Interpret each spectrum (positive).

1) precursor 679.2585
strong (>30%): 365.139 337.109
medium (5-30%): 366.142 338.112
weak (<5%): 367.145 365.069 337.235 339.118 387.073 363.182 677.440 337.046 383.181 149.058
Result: Ion formula probably C38H40NaO10+. Another ion of the same compound would help confirm this. Estimated probability 0.72. Retention 6.2 min.

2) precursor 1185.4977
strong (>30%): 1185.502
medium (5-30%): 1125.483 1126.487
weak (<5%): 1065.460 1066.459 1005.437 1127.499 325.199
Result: Neutral losses: C2H4O2 to 1125.483, C6H12O6 to 1005.437. No formula scored well. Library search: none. Retention 6.3 min.

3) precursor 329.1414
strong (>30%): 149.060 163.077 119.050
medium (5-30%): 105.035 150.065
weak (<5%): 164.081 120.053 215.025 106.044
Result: Tentatively 2-(2-benzoyloxyethoxy)ethyl 4-methylbenzoate, Cc1ccc(C(=O)OCCOCCOC(=O)c2ccccc2)cc1 (C19H20O5, [M+H]+). Estimated probability 0.62. Retention 6.4 min.
Peaks: 105.035: C7H5O+ | 119.050: C8H7O+ | 149.060: C9H9O2+ loss of C10H12O3 | 163.077: C10H11O2+ loss of C9H10O3
Chance of each structure for C19H20O5 [M+H]+: 0.62 2-(2-benzoyloxyethoxy)ethyl 4-methylbenzoate, Cc1ccc(C(=O)OCCOCCOC(=O)c2ccccc2)cc1 | 0.38 not listed

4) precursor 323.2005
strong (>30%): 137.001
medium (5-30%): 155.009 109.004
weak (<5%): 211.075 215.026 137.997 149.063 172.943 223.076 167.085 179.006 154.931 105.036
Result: Likely butyl 3-dibutoxyphosphorylpropanoate, CCCCOC(=O)CCP(=O)(OCCCC)OCCCC (C15H31O5P, [M+H]+). Class: Organic phosphonic acids and derivatives. Estimated probability 0.71. Retention 6.5 min.
Peaks: 109.004: C2H6O3P+ | 137.001: C3H6O4P+ loss of C12H26O | 155.009: C3H8O5P+ loss of C12H24
Chance of each structure for C15H31O5P [M+H]+: 0.71 butyl 3-dibutoxyphosphorylpropanoate, CCCCOC(=O)CCP(=O)(OCCCC)OCCCC | 0.29 not listed

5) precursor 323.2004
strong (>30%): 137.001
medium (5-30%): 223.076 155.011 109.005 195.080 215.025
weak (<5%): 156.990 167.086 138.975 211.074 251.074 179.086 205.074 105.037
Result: Tentatively butyl 3-dibutoxyphosphorylpropanoate, CCCCOC(=O)CCP(=O)(OCCCC)OCCCC (C15H31O5P, [M+H]+). Class: Organic phosphonic acids and derivatives. Estimated probability 0.69. Retention 6.5 min.
Peaks: 109.005: C2H6O3P+ | 137.001: C3H6O4P+ loss of C12H26O | 195.080: C7H16O4P+ loss of C8H16O
Chance of each structure for C15H31O5P [M+H]+: 0.69 butyl 3-dibutoxyphosphorylpropanoate, CCCCOC(=O)CCP(=O)(OCCCC)OCCCC | 0.31 not listed

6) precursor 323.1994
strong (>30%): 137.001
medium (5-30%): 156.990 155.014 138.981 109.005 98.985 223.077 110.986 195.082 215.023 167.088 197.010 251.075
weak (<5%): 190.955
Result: Likely formula C15H31O5P ([M+H]+, ion C15H32O5P+). Estimated probability 0.70. Retention 6.5 min.
Peaks: 98.985: H4O4P+ | 109.005: C2H6O3P+ | 110.986: CH4O4P+ | 137.001: C3H6O4P+ loss of C12H26O | 138.981: C2H4O5P+ loss of C13H28
Chance of each structure for C15H31O5P [M+H]+: 0.35 butyl 3-dibutoxyphosphorylpropanoate, CCCCOC(=O)CCP(=O)(OCCCC)OCCCC | 0.07 butyl 2-dibutoxyphosphorylpropanoate, CCCCOC(=O)C(C)P(=O)(OCCCC)OCCCC | 0.58 not listed

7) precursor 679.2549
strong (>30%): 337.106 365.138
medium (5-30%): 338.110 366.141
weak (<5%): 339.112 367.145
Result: Ion formula probably C38H40NaO10+. Another ion of the same compound would help confirm this. Estimated probability 0.71. Retention 6.6 min.

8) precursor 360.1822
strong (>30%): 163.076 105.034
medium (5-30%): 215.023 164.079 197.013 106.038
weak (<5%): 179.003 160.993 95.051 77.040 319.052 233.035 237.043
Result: Tentatively Di(propylene glycol) dibenzoate, CC(COCC(C)OC(=O)c1ccccc1)OC(=O)c1ccccc1 (C20H22O5, [M+NH4]+). Estimated probability 0.62. Retention 6.7 min.
Peaks: 105.034: C7H5O+ | 163.076: C10H11O2+ loss of C10H15NO3
Chance of each structure for C20H22O5 [M+NH4]+: 0.62 Di(propylene glycol) dibenzoate, CC(COCC(C)OC(=O)c1ccccc1)OC(=O)c1ccccc1 | 0.14 2-(2-benzoyloxypropoxy)propyl benzoate, CC(COC(=O)c1ccccc1)OCC(C)OC(=O)c1ccccc1 | 0.06 2-(1-benzoyloxypropan-2-yloxy)propyl benzoate, CC(COC(=O)c1ccccc1)OC(C)COC(=O)c1ccccc1 | 0.04 3-(3-benzoyloxypropoxy)propyl benzoate, O=C(OCCCOCCCOC(=O)c1ccccc1)c1ccccc1 | 0.14 not listed

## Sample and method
Organism or sample type: Homo sapiens
Mass spectrometer: maXis
Preparation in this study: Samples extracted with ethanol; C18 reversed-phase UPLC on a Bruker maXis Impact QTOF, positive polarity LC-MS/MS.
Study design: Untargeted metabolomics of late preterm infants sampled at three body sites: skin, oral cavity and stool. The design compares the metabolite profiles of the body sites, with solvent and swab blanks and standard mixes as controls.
Clinical group: healthy late preterm infant
Method: C18 RP-UPLC maXis Impact positive mode
Material: skin swab
Tags: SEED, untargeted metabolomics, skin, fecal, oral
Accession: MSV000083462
